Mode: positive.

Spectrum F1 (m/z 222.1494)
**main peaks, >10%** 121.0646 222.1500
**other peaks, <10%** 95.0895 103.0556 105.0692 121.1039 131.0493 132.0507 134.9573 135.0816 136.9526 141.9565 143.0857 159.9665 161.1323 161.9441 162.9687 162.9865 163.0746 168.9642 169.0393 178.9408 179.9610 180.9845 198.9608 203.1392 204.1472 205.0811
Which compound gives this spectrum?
Best ion formula, uncertain: C13H20NO2+. Elutes at 148 s.

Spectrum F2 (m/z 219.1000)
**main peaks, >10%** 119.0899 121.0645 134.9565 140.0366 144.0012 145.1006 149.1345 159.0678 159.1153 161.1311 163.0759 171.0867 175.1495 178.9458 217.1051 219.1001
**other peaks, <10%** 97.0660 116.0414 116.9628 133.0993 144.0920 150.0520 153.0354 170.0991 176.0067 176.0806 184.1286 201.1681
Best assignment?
Composition C11H16NaO3+; not identified further. This ion alone may not settle the call. Elutes at 161 s.

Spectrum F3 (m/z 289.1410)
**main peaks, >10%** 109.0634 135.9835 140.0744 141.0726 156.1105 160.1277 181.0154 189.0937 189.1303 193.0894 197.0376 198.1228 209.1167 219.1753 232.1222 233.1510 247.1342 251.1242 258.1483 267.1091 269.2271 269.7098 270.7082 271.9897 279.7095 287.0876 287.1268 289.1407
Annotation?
Best ion formula, uncertain: C15H22NaO4+. This ion alone may not settle the call. Much of the strong signal is not assigned to this ion. Elutes at 171 s.

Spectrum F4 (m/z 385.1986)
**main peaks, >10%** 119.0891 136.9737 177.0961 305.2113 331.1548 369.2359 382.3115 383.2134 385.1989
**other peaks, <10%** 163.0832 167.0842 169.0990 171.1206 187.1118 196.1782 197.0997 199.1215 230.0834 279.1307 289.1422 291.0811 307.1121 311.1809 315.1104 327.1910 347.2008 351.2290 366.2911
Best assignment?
Best ion formula, uncertain: C21H30NaO5+. This ion alone may not settle the call. Elutes at 190 s.

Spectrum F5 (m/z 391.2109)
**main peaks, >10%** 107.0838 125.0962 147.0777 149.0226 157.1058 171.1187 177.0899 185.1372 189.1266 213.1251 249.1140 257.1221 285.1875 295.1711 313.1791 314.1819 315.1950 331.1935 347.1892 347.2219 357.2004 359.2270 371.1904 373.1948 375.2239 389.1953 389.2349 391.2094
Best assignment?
Best ion formula, uncertain: C22H31O6+. Elutes at 190 s.
Peak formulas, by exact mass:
  107.0838 C8H11+
  125.0962 C8H13O+
  149.0226 C8H5O3+
  171.1187 C13H15+
  177.0899 C11H13O2+
  189.1266 C13H17O+
  213.1251 C15H17O+
  249.1140 C14H17O4+
  285.1875 C19H25O2+
  295.1711 C20H23O2+
  313.1791 C20H25O3+
  315.1950 C20H27O3+
  331.1935 C20H27O4+
  347.1892 C20H27O5+
  347.2219 C21H31O4+
  391.2094 C22H31O6+ (precursor)

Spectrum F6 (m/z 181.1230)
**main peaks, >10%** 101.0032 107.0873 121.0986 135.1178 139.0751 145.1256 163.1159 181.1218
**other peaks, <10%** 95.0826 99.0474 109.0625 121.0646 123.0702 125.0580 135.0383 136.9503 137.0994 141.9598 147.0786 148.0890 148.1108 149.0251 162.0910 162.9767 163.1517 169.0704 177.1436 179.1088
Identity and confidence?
Composition C11H17O2+; not identified further. Elutes at 195 s.

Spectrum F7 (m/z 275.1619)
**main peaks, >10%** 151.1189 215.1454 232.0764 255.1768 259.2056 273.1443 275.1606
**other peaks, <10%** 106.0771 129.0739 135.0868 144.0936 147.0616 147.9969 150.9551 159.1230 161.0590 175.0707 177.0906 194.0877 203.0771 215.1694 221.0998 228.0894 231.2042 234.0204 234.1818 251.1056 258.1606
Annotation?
Best ion formula, uncertain: C17H23O3+. A better scan would help confirm this. Elutes at 196 s.

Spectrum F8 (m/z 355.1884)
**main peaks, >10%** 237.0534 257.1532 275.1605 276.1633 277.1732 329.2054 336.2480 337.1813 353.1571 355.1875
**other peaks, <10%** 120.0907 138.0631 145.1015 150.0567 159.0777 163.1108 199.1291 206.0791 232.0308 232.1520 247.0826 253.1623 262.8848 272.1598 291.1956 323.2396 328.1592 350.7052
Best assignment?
Best ion formula, uncertain: C20H28NaO4+. Elutes at 203 s.
Peak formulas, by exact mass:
  145.1015 C11H13+
  159.0777 C9H12NaO+
  199.1291 C9H20NaO3+
  275.1605 C15H24NaO3+
  355.1875 C20H28NaO4+ (precursor)
Candidates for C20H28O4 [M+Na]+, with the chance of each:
  C=C1C=COC1OC(=O)C=C(C)CCC=C(C)CC(=O)CC(C)C, p=20%
  none of these, p=80%

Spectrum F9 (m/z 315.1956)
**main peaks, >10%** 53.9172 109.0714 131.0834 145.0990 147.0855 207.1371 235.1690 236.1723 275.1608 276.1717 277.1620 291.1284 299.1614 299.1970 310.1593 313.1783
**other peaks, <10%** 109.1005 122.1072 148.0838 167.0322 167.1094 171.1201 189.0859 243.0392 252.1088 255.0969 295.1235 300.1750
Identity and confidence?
Best ion formula, uncertain: C20H27O3+. Elutes at 205 s.
Peak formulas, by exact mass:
  109.1005 C8H13+
  207.1371 C13H19O2+
  235.1690 C15H23O2+
  275.1608 C17H23O3+
  299.1614 C19H23O3+

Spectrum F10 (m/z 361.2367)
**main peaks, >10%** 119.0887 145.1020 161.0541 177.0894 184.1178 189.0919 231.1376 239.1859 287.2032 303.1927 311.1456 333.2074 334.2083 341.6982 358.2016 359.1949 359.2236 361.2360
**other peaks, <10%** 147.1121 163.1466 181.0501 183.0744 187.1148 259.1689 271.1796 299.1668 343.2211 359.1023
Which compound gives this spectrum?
Best ion formula, uncertain: C22H33O4+. Elutes at 217 s.

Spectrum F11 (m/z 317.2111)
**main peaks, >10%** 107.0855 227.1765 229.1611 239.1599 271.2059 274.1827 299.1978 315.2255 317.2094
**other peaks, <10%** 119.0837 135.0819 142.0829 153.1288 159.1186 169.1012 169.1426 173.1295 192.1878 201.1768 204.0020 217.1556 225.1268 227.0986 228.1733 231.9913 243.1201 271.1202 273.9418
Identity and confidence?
Best ion formula, uncertain: C20H29O3+. Elutes at 240 s.

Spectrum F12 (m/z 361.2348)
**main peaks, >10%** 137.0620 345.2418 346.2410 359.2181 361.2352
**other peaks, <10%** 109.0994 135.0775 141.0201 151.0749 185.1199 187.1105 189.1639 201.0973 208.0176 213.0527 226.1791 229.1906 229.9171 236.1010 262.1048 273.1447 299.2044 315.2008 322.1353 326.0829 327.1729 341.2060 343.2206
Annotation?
Best ion formula, uncertain: C22H33O4+. A better scan would help confirm this. Elutes at 252 s.

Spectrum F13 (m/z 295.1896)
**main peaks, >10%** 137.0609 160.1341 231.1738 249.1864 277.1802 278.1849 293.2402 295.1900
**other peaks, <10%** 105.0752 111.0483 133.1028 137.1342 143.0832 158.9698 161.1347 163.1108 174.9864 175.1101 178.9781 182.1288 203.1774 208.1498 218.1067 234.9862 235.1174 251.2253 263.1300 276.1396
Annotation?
Best ion formula, uncertain: C17H27O4+. Elutes at 257 s.
Peak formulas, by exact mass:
  133.1028 C10H13+
  137.0609 C8H9O2+
  137.1342 C10H17+
  163.1108 C11H15O+
  175.1101 C12H15O+
  203.1774 C15H23+
  231.1738 C16H23O+
  249.1864 C16H25O2+
  277.1802 C17H25O3+
  295.1900 C17H27O4+ (precursor)

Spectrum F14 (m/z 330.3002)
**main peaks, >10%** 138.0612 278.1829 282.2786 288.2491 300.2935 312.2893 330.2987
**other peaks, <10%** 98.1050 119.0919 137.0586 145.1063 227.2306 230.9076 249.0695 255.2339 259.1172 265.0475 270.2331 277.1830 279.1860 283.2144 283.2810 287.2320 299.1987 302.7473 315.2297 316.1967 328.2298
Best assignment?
Best ion formula, uncertain: C19H40NO3+. Elutes at 258 s.

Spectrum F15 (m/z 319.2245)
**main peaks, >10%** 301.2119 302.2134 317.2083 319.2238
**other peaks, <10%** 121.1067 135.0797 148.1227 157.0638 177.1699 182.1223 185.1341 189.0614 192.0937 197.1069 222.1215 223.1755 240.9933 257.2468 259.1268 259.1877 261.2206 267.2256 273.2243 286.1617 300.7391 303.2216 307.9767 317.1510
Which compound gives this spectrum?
Best ion formula, uncertain: C20H31O3+. A better scan would help confirm this. Elutes at 277 s.

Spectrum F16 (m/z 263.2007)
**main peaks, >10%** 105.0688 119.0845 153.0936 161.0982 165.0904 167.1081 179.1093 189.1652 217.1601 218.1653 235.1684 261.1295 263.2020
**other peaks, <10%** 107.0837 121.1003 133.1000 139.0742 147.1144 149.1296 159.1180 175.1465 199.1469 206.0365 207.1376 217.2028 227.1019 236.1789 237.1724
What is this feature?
Best ion formula, uncertain: C17H27O2+. Elutes at 293 s.
Peak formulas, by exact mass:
  105.0688 C8H9+
  107.0837 C8H11+
  119.0845 C9H11+
  121.1003 C9H13+
  133.1000 C10H13+
  139.0742 C8H11O2+
  159.1180 C12H15+
  165.0904 C10H13O2+
  167.1081 C10H15O2+
  175.1465 C13H19+
  189.1652 C14H21+
  199.1469 C15H19+
  207.1376 C13H19O2+
  217.1601 C15H21O+
  235.1684 C15H23O2+
  263.2020 C17H27O2+ (precursor)
Candidates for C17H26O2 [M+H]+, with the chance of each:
  CCOC(=O)C=C(C)C=CC1=C(C)CCCC1(C)C, p=20%
  none of these, p=80%

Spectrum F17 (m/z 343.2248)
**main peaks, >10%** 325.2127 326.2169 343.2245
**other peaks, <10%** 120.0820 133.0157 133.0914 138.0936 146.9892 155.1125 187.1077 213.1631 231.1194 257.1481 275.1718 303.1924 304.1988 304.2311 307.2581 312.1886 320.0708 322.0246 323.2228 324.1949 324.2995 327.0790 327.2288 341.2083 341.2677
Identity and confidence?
Best ion formula, uncertain: C20H32NaO3+. Elutes at 312 s.
Peak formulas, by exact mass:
  325.2127 C20H30NaO2+
  343.2245 C20H32NaO3+ (precursor)

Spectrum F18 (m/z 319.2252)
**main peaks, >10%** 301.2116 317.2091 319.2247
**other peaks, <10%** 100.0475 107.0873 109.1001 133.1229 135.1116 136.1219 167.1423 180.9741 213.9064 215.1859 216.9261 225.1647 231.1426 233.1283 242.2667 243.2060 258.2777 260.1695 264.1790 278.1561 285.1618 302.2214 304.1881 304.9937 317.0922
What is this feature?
Best ion formula, uncertain: C20H31O3+. A better scan would help confirm this. Elutes at 322 s.

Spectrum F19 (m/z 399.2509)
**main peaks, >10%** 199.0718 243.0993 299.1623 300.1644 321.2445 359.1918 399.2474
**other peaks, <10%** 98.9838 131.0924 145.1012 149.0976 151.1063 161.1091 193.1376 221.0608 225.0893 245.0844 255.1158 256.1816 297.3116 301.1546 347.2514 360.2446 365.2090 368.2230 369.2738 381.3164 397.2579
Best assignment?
[M+H]+ of C18H39O7P; a weak lead is Tri(butoxyethyl)phosphate, CCCCOCCOP(=O)(OCCOCCCC)OCCOCCCC or something close to it. Likely class: Organic phosphoric acids and derivatives. Elutes at 338 s.
Peak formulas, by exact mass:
  98.9838 H4O4P+
  145.1012 C11H13+
  149.0976 C10H13O+
  199.0718 C6H16O5P+
  225.0893 C8H18O5P+
  243.0993 C8H20O6P+
  299.1623 C12H28O6P+
  301.1546 C15H26O4P+
  365.2090 C17H34O6P+
  399.2474 C18H40O7P+ (precursor)
Candidates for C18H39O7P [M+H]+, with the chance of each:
  Tri(butoxyethyl)phosphate, CCCCOCCOP(=O)(OCCOCCCC)OCCOCCCC, p=63%
  tris[1-(2-methylpropoxy)ethyl] phosphate, CC(C)COC(C)OP(=O)(OC(C)OCC(C)C)OC(C)OCC(C)C, p=13%
  none of these, p=24%

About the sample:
Species: Cyanobacteria
Instrument: maXis
Preparation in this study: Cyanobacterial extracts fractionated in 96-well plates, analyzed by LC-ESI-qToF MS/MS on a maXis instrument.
This injection: method: LC-ESI-qToF MS/MS, maXis
Title: Cyanobacteria
